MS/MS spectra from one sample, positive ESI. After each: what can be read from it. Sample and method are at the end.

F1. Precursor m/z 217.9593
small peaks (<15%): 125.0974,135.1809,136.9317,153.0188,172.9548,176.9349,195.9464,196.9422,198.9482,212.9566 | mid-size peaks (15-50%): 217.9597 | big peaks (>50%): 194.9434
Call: Reads as inorganic or metal-containing ion. RT = 9.0 min

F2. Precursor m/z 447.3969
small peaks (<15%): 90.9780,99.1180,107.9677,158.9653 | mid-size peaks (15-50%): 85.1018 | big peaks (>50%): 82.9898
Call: Best ion formula, uncertain: C26H56O3P+. RT = 7.3 min.
Candidates for C26H55O3P [M+H]+, with the chance of each: ditridecyl hydrogen phosphite, CCCCCCCCCCCCCOP(O)OCCCCCCCCCCCCC, p=0.20; didodecyl ethyl phosphite, CCCCCCCCCCCCOP(OCC)OCCCCCCCCCCCC, p=0.07; none of these, p=0.73
Annotated peaks: 82.9898 H4O3P+; 85.1018 C6H13+

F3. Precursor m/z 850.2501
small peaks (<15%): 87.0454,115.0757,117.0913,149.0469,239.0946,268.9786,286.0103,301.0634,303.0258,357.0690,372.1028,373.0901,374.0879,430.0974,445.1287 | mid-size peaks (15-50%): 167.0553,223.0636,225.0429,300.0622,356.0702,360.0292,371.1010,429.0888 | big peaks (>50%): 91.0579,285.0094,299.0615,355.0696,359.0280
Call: Reads as siloxane background ion. RT = 6.8 min

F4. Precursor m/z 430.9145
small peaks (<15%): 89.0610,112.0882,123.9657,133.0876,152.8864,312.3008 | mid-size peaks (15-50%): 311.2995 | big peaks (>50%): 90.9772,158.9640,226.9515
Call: Probably not a sample metabolite as such: salt cluster ion, C6H6O12Na7+. RT = 7.3 min

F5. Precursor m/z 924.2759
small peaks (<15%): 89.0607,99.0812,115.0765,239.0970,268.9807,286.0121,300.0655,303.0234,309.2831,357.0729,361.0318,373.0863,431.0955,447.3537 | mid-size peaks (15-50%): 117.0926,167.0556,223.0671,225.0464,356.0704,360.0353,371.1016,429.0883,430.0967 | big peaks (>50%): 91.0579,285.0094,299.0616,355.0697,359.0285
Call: Reads as siloxane background ion. RT = 7.5 min

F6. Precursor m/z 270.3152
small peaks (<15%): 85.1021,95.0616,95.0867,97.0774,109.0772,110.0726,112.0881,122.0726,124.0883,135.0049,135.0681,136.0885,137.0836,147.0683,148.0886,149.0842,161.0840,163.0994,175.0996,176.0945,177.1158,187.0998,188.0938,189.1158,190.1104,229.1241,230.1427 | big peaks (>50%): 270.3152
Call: Best ion formula, uncertain: C18H40N+. This scan alone may not settle the call. RT = 7.5 min

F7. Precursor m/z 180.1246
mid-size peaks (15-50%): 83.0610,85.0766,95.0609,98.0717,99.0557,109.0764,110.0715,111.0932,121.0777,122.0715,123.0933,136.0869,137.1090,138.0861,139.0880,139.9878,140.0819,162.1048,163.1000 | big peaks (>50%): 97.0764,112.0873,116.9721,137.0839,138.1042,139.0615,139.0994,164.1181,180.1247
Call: Ion formula C8H14N5+; adduct and structure open. This scan alone may not settle the call. Much of the strong signal is not assigned to this ion. RT = 7.2 min

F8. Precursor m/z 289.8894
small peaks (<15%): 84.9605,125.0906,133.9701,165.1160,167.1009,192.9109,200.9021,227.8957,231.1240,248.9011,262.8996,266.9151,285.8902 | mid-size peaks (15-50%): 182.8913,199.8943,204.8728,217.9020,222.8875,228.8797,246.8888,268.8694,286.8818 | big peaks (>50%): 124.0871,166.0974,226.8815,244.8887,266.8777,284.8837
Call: Reads as inorganic or metal-containing ion. RT = 7.8 min

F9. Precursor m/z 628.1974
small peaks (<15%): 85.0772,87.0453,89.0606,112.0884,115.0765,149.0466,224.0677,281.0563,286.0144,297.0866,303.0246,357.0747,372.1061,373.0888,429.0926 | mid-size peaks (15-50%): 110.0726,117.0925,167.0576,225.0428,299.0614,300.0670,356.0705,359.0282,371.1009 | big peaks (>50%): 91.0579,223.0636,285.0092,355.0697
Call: Reads as siloxane background ion. RT = 6.7 min

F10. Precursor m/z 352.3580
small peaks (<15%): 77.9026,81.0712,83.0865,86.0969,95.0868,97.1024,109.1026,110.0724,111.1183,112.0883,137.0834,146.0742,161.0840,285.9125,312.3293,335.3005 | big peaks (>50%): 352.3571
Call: Formula candidates: C23H46NO+, score 0.33. Low-mass fragments fit 86.0969 C5H12N+. RT = 6.7 min

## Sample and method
Instrument: Q Exactive
Study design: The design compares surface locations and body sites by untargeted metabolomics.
Run type: blank
Title: MS Human habitat Group 3
